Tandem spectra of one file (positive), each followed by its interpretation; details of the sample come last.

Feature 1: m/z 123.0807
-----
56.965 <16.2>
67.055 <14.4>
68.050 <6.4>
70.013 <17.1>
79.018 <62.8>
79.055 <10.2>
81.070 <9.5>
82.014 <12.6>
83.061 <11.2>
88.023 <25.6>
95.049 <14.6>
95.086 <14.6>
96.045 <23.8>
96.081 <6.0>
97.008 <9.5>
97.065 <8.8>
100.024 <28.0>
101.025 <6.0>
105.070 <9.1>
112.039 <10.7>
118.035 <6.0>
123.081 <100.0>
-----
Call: Likely formula C8H10O ([M+H]+, ion C8H11O+). Retention 124 s.

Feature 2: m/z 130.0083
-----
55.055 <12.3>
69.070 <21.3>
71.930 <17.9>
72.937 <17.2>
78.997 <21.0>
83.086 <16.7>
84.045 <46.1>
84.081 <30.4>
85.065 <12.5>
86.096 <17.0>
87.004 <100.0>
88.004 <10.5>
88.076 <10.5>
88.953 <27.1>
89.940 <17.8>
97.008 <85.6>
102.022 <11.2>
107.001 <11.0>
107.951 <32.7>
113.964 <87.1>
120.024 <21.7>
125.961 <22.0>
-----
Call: Unassigned. Retention 133 s.

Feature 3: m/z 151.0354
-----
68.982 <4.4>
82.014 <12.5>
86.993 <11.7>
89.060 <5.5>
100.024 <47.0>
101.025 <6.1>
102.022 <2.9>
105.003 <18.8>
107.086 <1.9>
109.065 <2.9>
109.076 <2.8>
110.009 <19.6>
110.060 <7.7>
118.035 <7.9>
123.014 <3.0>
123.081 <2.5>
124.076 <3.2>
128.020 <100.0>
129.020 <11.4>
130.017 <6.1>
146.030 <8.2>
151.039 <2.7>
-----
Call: Probably not a sample metabolite as such: magnesium adduct ion, MgC5H7N2O2+. Retention 130 s.

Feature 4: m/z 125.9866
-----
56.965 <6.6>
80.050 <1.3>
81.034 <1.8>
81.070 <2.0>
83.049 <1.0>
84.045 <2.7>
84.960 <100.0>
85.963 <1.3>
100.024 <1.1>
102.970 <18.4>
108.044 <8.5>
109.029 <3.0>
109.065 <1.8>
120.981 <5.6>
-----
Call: Probably not a sample metabolite as such: calcium adduct ion, CaC3H4NO2+. Retention 131 s.

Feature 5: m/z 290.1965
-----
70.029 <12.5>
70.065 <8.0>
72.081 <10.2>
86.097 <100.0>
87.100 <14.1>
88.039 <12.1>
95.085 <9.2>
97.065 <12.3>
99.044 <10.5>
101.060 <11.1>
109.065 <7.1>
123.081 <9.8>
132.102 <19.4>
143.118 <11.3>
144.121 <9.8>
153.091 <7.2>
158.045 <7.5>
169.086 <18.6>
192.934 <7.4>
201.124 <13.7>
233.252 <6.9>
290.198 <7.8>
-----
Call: Tentative composition C14H28NO5+. A better scan would help confirm this. Retention 126 s.
Assigned peaks: m/z 290.198 C14H28NO5+ precursor; m/z 158.045 C6H8NO4+; m/z 153.091 C9H13O2+; m/z 132.102 C6H14NO2+; m/z 123.081 C8H11O+; m/z 109.065 C7H9O+; m/z 101.060 C5H9O2+; m/z 99.044 C5H7O2+; m/z 97.065 C6H9O+; m/z 95.085 C7H11+; m/z 88.039 C3H6NO2+; m/z 86.097 C5H12N+; m/z 72.081 C4H10N+; m/z 70.065 C4H8N+; m/z 70.029 C3H4NO+

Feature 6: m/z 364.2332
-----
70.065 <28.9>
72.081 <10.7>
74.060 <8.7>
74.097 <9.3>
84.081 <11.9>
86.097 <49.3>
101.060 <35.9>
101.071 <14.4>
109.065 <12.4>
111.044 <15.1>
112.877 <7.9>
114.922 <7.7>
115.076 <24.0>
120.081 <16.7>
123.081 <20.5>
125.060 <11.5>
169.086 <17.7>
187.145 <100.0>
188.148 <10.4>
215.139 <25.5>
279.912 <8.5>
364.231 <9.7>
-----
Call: Composition C17H34NO7+; not identified further. A better scan would help confirm this. Retention 131 s.
Assigned peaks: m/z 364.231 C17H34NO7+ precursor; m/z 169.086 C9H13O3+; m/z 125.060 C7H9O2+; m/z 123.081 C8H11O+; m/z 115.076 C6H11O2+; m/z 111.044 C6H7O2+; m/z 109.065 C7H9O+; m/z 101.060 C5H9O2+

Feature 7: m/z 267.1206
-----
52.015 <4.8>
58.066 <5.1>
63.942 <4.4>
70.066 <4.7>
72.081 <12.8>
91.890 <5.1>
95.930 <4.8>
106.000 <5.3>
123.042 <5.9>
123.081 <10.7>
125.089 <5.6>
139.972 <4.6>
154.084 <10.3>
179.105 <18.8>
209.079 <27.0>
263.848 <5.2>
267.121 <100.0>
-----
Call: Small ions: 123.081 C8H11O+, 72.081 C4H10N+, 70.066 C4H8N+, 58.066 C3H8N+. Often a marker: 70.066 (proline immonium); isomers are possible. Retention 128 s.

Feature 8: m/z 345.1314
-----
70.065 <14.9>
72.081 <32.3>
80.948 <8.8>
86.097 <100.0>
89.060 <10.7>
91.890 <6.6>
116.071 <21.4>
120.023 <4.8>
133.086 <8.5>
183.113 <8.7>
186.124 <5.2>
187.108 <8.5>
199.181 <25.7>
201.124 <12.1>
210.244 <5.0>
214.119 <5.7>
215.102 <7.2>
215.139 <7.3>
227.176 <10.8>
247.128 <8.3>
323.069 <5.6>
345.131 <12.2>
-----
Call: Small ions: 133.086 C6H13O3+, 116.071 C5H10NO2+, 89.060 C4H9O2+, 86.097 C5H12N+, 72.081 C4H10N+, 70.065 C4H8N+. Often a marker: 86.097 (leucine or isoleucine immonium); isomers are possible. Retention 123 s.

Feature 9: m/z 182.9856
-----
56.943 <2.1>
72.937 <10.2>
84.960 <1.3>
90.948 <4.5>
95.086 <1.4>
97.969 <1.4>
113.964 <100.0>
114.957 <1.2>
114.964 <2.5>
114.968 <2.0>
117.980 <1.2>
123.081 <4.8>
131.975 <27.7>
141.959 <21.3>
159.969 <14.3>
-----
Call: Reads as inorganic or metal-containing ion. Retention 121 s.

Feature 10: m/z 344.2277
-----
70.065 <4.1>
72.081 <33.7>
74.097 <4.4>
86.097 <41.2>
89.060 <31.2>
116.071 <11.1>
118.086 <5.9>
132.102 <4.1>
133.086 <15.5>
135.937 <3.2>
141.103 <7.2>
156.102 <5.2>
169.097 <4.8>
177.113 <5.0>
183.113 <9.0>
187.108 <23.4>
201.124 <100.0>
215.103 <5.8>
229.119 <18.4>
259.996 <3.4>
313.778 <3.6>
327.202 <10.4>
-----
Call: Tentative composition C14H34NO8+. Likely class: Organooxygen compounds. Retention 134 s.
Assigned peaks: m/z 327.202 C14H31O8+; m/z 177.113 C8H17O4+; m/z 156.102 C8H14NO2+; m/z 133.086 C6H13O3+; m/z 89.060 C4H9O2+

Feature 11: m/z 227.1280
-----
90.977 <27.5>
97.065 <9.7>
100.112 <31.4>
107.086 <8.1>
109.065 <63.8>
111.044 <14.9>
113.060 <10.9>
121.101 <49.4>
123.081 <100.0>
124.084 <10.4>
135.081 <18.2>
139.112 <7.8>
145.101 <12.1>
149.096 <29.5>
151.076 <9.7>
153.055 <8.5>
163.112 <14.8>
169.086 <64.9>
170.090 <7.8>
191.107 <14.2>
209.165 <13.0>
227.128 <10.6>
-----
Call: Likely formula C12H18O4 ([M+H]+, ion C12H19O4+). Retention 130 s.
Assigned peaks: m/z 227.128 C12H19O4+ precursor; m/z 191.107 C12H15O2+; m/z 169.086 C9H13O3+; m/z 163.112 C11H15O+; m/z 153.055 C8H9O3+; m/z 151.076 C9H11O2+; m/z 149.096 C10H13O+; m/z 145.101 C11H13+; m/z 139.112 C9H15O+; m/z 135.081 C9H11O+; m/z 123.081 C8H11O+; m/z 121.101 C9H13+; m/z 113.060 C6H9O2+; m/z 111.044 C6H7O2+; m/z 109.065 C7H9O+; m/z 107.086 C8H11+; m/z 97.065 C6H9O+

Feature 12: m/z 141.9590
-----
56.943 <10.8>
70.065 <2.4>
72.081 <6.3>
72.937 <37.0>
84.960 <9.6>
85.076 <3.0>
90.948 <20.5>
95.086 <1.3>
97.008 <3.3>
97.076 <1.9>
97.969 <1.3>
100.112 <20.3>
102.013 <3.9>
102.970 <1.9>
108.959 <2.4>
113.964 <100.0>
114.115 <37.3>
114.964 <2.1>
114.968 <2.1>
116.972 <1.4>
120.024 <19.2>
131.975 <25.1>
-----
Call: Reads as inorganic or metal-containing ion. Retention 127 s.

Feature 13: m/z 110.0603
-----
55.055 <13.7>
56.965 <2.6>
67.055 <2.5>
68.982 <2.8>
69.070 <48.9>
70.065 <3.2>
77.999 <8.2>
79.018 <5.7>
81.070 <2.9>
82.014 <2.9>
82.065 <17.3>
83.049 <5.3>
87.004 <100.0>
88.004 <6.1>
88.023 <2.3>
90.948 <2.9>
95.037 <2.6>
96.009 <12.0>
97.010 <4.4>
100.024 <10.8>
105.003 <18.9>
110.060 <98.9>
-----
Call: Composition C6H8NO+; not identified further. A better scan would help confirm this. Some main peaks are unassigned, so the spectrum may be mixed. Retention 132 s.

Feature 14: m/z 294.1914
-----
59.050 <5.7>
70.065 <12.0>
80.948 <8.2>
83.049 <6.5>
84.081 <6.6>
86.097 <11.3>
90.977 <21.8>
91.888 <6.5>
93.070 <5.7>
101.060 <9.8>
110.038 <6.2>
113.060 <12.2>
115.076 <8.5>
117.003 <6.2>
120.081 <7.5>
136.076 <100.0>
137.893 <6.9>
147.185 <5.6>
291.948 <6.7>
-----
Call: Composition C13H28NO6+; not identified further. A better scan would help confirm this. Retention 129 s.
Assigned peaks: m/z 115.076 C6H11O2+; m/z 113.060 C6H9O2+; m/z 101.060 C5H9O2+; m/z 93.070 C7H9+; m/z 83.049 C5H7O+; m/z 59.050 C3H7O+

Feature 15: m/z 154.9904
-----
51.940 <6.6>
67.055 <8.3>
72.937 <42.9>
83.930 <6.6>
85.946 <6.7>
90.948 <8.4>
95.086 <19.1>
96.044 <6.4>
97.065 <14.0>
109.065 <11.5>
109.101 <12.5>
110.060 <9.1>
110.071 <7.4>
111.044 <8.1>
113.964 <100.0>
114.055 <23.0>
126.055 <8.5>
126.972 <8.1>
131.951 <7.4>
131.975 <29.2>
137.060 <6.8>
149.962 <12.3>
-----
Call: Probably not a sample metabolite as such: iron adduct ion, FeC4H7N2O+. Retention 125 s.

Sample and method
Source: Mus musculus
MS platform: Q Exactive
Preparation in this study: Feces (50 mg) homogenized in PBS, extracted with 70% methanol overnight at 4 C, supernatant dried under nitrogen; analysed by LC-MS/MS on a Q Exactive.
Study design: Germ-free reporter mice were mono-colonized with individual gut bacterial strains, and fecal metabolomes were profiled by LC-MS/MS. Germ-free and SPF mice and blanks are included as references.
Sample: material: feces; treatment: mono-colonized with Collinsella aerofaciens
Title: Mono-Colonized GF Reporter Mice
Tags: Germ-free, Mouse
